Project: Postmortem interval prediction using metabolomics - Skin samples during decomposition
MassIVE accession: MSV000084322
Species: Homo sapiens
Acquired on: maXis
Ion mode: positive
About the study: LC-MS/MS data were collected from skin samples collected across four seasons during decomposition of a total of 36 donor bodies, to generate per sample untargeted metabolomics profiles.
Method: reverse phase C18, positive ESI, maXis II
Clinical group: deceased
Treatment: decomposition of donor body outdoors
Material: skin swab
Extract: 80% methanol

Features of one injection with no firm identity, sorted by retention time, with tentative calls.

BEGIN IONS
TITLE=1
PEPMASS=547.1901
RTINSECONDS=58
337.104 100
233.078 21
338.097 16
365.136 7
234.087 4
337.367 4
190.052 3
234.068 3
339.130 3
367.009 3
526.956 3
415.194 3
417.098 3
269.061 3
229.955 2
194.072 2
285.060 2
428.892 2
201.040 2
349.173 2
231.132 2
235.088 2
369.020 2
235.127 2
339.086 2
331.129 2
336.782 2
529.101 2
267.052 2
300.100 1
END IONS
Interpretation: Ranked ion formulas (unconfirmed): C26H31N2O11+ (score 0.08, explains 86%).

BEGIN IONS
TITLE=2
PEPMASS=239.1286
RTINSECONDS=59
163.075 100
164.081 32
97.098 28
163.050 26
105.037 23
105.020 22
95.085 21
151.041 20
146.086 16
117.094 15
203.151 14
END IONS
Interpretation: Tentative composition C13H19O4+.

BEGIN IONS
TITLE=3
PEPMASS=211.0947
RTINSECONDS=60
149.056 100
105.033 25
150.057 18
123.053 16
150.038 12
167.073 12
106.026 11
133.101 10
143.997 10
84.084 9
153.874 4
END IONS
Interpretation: The ion is C11H15O4+. A better scan would help confirm this. Much of the strong signal is not assigned to this ion.

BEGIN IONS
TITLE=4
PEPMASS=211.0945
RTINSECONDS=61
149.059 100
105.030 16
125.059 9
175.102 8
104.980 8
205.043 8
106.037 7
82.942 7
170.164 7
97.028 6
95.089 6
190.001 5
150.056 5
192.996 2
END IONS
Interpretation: Likely 2-(2-Hydroxyethoxy)ethyl benzoate, O=C(OCCOCCO)c1ccccc1 (C11H14O4, [M+H]+). Likely class: Benzene and substituted derivatives. A better scan would help confirm this. Estimated probability 0.71.
Possible structures for C11H14O4 [M+H]+ (probability): 2-(2-Hydroxyethoxy)ethyl benzoate, O=C(OCCOCCO)c1ccccc1, p=0.71; other, p=0.29
Peaks: 97.028 C5H5O2+ loss of C6H10O2; 125.059 C7H9O2+ loss of C4H6O2; 149.059 C9H9O2+ (piece *CCOC(=O)c1ccccc1)

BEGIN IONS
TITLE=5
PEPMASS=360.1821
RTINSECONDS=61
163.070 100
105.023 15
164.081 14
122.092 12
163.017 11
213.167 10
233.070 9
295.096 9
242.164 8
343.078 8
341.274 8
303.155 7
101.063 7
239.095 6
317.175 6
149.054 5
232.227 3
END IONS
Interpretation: The ion is C20H26NO5+. A better scan would help confirm this. Much of the strong signal is not assigned to this ion.

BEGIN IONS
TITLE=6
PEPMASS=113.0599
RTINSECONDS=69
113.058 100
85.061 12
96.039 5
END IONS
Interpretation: The ion is C6H9O2+. A better scan would help confirm this.

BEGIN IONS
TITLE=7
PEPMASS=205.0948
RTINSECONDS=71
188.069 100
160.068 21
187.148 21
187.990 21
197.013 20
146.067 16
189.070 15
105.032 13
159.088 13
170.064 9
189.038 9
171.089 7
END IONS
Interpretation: Tentative composition C11H13N2O2+.

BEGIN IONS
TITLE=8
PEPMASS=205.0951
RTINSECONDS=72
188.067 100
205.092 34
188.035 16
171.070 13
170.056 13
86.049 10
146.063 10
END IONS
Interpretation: Tentative composition C11H13N2O2+.

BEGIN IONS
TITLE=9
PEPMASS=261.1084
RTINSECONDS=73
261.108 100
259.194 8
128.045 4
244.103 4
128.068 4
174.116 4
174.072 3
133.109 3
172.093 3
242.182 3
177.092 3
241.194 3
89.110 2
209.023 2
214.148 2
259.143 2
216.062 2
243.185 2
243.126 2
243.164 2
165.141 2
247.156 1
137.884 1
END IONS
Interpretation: The ion is C13H18NaO4+. This ion alone may not settle the call.

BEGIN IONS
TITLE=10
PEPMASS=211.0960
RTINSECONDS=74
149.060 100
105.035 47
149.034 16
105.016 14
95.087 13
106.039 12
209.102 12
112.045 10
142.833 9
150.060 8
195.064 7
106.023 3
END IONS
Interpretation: Tentatively 2-(2-Hydroxyethoxy)ethyl benzoate, O=C(OCCOCCO)c1ccccc1 (C11H14O4, [M+H]+). A better scan would help confirm this. Estimated probability 0.52.
Possible structures for C11H14O4 [M+H]+ (probability): 2-(2-Hydroxyethoxy)ethyl benzoate, O=C(OCCOCCO)c1ccccc1, p=0.52; 2-(1-hydroxyethoxy)ethyl benzoate, CC(O)OCCOC(=O)c1ccccc1, p=0.03; other, p=0.45
Peaks: 105.035 C7H5O+ loss of C4H10O3; 149.060 C9H9O2+ loss of C2H6O2; 195.064 C10H11O4+ loss of CH4

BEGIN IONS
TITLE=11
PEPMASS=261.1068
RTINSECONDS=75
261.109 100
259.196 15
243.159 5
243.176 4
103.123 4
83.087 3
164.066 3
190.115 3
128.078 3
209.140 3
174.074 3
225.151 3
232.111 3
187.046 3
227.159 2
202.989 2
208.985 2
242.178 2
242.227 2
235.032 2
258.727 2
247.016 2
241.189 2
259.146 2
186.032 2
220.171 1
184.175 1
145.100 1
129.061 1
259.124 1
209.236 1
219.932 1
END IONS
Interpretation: Small ions: 103.123 C5H15N2+, 83.087 C6H11+.

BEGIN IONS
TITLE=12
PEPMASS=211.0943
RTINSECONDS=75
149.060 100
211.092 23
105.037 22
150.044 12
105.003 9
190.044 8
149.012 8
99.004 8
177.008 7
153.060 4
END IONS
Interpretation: Tentatively 2-(2-Hydroxyethoxy)ethyl benzoate, O=C(OCCOCCO)c1ccccc1 (C11H14O4, [M+H]+). Estimated probability 0.57.
Possible structures for C11H14O4 [M+H]+ (probability): 2-(2-Hydroxyethoxy)ethyl benzoate, O=C(OCCOCCO)c1ccccc1, p=0.57; other, p=0.43
Peaks: 149.060 C9H9O2+ loss of C2H6O2

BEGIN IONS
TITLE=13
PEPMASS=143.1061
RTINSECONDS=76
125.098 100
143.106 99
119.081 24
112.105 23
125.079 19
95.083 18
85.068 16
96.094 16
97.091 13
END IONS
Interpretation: Tentative composition C8H15O2+.

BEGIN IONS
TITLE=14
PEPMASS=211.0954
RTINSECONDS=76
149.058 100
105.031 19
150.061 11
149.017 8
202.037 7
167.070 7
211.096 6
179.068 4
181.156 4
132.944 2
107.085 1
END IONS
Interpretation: Likely 2-(2-Hydroxyethoxy)ethyl benzoate, O=C(OCCOCCO)c1ccccc1 (C11H14O4, [M+H]+). Likely class: Benzene and substituted derivatives. A better scan would help confirm this. Estimated probability 0.76.
Possible structures for C11H14O4 [M+H]+ (probability): 2-(2-Hydroxyethoxy)ethyl benzoate, O=C(OCCOCCO)c1ccccc1, p=0.76; other, p=0.24
Peaks: 149.058 C9H9O2+ (piece *CCOC(=O)c1ccccc1); 167.070 C9H11O3+ loss of C2H4O; 211.096 precursor

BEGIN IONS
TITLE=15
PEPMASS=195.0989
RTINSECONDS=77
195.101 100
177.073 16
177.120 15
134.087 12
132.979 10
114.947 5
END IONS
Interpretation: Tentative composition C9H16NaO3+. A better scan would help confirm this.
